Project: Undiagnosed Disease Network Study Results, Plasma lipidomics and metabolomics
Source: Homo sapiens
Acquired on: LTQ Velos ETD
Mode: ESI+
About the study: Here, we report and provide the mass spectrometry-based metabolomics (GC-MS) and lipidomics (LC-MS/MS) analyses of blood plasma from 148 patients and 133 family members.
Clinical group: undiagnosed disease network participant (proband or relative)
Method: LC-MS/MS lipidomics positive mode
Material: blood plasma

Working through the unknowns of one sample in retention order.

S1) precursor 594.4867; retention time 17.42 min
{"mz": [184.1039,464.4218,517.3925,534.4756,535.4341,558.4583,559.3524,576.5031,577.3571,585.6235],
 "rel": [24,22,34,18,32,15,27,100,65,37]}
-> Composition C32H69NO6P+; not identified further. A better scan would help confirm this.

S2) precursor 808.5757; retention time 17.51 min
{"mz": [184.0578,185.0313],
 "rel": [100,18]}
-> Best ion formula, uncertain: C46H81NO8P+. The selected precursor is its M+2 isotope peak.

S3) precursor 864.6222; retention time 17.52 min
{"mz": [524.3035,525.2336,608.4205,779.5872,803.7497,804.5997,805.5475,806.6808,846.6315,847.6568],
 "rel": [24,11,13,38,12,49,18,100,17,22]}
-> Best ion formula, uncertain: C46H90NO11S+. A better scan would help confirm this.

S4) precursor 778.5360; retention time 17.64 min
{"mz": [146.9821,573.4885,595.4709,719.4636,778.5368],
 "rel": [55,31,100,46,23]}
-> Best ion formula, uncertain: C42H78NNaO8P+. Likely class: Glycerophospholipids.
Fragment ions: 146.9821 C2H5NaO4P+; 573.4885 C37H65O4+; 719.4636 C39H69NaO8P+; 778.5368 C42H78NNaO8P+ (precursor)

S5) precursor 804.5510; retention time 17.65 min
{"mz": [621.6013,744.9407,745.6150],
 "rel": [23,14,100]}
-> Composition C44H80NNaO8P+; not identified further. A better scan would help confirm this. Much of the strong signal is not assigned to this ion.

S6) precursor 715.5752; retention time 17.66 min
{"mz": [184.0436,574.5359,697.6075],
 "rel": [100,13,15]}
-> Probably SM 35:2;O2, C40H79N2O6P, as [M+H]+. A better scan would help confirm this.

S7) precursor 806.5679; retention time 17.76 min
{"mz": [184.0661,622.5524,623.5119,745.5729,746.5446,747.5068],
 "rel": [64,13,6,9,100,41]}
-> Composition C46H81NO8P+; not identified further. A better scan would help confirm this.

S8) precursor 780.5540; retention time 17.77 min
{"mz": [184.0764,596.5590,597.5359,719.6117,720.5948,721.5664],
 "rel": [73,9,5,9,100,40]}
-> Best ion formula, uncertain: C44H79NO8P+.

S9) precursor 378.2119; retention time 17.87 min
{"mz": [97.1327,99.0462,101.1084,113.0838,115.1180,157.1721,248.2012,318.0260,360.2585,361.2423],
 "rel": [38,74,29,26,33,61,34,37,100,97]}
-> Best ion formula, uncertain: C17H32NO8+. A better scan would help confirm this.

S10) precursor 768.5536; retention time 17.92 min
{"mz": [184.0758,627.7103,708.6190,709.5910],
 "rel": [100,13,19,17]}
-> Best ion formula, uncertain: C43H79NO8P+.
Fragment ions: 184.0758 C12H10NO+

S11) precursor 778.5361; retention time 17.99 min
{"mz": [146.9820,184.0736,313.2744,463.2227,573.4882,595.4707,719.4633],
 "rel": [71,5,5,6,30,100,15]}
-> Best ion formula, uncertain: C42H78NNaO8P+. Likely class: Glycerophospholipids.
Fragment ions: 146.9820 C2H5NaO4P+; 313.2744 C19H37O3+; 463.2227 C23H37NaO6P+; 573.4882 C37H65O4+; 719.4633 C39H69NaO8P+

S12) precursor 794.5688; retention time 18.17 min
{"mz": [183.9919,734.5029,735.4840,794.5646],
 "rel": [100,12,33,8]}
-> Best ion formula, uncertain: C45H81NO8P+. A better scan would help confirm this.
Fragment ions: 183.9919 C7H5O4P+•; 794.5646 C45H81NO8P+ (precursor)

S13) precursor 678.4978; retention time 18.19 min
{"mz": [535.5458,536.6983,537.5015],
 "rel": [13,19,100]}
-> Reads as inorganic or metal-containing ion. A better scan would help confirm this.

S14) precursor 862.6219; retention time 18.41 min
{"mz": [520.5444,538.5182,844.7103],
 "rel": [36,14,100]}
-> Best ion formula, uncertain: C46H88NO13+. A better scan would help confirm this. Much of the strong signal is not assigned to this ion.

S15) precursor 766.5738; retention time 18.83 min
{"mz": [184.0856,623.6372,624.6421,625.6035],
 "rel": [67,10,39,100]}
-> Best ion formula, uncertain: C44H81NO7P+.

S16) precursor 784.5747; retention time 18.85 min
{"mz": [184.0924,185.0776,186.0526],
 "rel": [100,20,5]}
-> Best ion formula, uncertain: C44H81NO8P+. The selected precursor is its M+2 isotope peak.

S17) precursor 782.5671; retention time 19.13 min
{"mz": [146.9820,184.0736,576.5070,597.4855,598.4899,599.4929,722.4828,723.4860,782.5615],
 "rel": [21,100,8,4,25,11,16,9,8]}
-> Best ion formula, uncertain: C42H82NNaO8P+. Likely class: Glycerophospholipids.
Fragment ions: 146.9820 C2H5NaO4P+; 782.5615 C42H82NNaO8P+ (precursor)

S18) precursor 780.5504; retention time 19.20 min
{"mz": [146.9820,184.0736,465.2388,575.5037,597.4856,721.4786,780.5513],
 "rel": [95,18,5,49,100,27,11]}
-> C42H80NNaO8P+; most likely C42H80NO8P as [M+Na]+. No structure assigned. Likely class: Glycerophospholipids.
Fragment ions: 146.9820 C2H5NaO4P+; 465.2388 C23H39NaO6P+; 575.5037 C37H67O4+; 721.4786 C39H71NaO8P+; 780.5513 C42H80NNaO8P+ (precursor)

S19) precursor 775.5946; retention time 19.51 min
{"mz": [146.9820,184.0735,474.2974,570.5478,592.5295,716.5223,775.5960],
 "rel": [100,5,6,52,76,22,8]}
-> Best ion formula, uncertain: C42H84N2O8P+. Likely class: Glycerophospholipids. A better scan would help confirm this.
Fragment ions: 184.0735 C5H15NO4P+; 474.2974 C24H45NO6P+; 570.5478 C38H70N2O+•; 592.5295 C37H70NO4+; 716.5223 C39H75NO8P+; 775.5960 C42H84N2O8P+ (precursor)

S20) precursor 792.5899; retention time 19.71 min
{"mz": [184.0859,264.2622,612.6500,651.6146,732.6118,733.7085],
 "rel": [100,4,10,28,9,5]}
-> Probably PC 38:4, C46H84NO8P, as [M+H-H2O]+. A better scan would help confirm this.

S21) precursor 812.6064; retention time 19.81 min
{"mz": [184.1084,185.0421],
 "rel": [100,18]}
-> Best ion formula, uncertain: C46H85NO8P+. The selected precursor is its M+2 isotope peak.

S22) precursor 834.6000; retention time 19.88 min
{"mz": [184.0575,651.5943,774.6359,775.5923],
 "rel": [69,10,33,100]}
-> Best ion formula, uncertain: C48H85NO8P+. A better scan would help confirm this.

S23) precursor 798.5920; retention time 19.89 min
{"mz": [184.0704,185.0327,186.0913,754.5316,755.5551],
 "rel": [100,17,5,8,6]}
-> Composition C45H83NO8P+; not identified further. The selected precursor is its M+2 isotope peak.

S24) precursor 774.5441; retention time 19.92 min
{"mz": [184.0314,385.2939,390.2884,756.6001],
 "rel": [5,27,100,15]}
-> Best ion formula, uncertain: C45H77NO7P+. A better scan would help confirm this.

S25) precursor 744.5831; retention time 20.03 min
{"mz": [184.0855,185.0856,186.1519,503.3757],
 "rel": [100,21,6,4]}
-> Best ion formula, uncertain: C42H81NO7P+. The selected precursor is its M+2 isotope peak.

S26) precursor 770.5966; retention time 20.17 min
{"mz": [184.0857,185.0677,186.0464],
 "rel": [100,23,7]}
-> Tentatively the lipid PC O-36:4 (C44H82NO7P, [M+H]+). The selected precursor is its M+2 isotope peak.

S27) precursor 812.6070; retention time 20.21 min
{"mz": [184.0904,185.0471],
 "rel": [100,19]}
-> Best ion formula, uncertain: C46H85NO8P+. The selected precursor is its M+2 isotope peak.

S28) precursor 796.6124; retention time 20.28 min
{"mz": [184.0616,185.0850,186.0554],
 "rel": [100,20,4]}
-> Best ion formula, uncertain: C46H85NO7P+. The selected precursor is its M+2 isotope peak.

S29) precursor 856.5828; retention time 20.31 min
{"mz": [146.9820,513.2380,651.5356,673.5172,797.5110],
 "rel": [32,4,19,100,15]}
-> Tentatively the lipid PC 40:6 (C48H84NO8P, [M+Na]+).
Fragment ions: 146.9820 C2H5NaO4P+; 513.2380 C27H39NaO6P+; 651.5356 C43H71O4+; 797.5110 C45H75NaO8P+

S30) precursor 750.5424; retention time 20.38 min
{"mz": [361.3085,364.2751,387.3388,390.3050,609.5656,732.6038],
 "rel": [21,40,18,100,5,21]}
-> Best ion formula, uncertain: C43H77NO7P+. A better scan would help confirm this.
Fragment ions: 364.2751 C26H36O+•

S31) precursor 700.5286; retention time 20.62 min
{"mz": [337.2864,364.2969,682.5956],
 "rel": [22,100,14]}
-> Probably PE 34:1, C39H76NO8P, as [M+H-H2O]+. A better scan would help confirm this.
Fragment ions: 337.2864 C18H42O3P+; 364.2969 C19H43NO3P+

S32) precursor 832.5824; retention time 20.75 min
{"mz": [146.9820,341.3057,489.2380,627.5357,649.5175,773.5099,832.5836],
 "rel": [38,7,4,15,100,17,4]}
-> Tentatively the lipid PC 38:4 (C46H84NO8P, [M+Na]+).
Fragment ions: 146.9820 C2H5NaO4P+; 341.3057 C21H41O3+; 489.2380 C25H39NaO6P+; 627.5357 C41H71O4+; 773.5099 C43H75NaO8P+; 832.5836 C46H84NNaO8P+ (precursor)

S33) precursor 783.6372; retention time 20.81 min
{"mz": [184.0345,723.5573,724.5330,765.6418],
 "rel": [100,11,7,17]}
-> Composition C45H88N2O6P+; not identified further. A better scan would help confirm this. Much of the strong signal is not assigned to this ion.

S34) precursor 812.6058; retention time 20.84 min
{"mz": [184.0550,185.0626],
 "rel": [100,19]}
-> Best ion formula, uncertain: C46H85NO8P+. The selected precursor is its M+2 isotope peak.
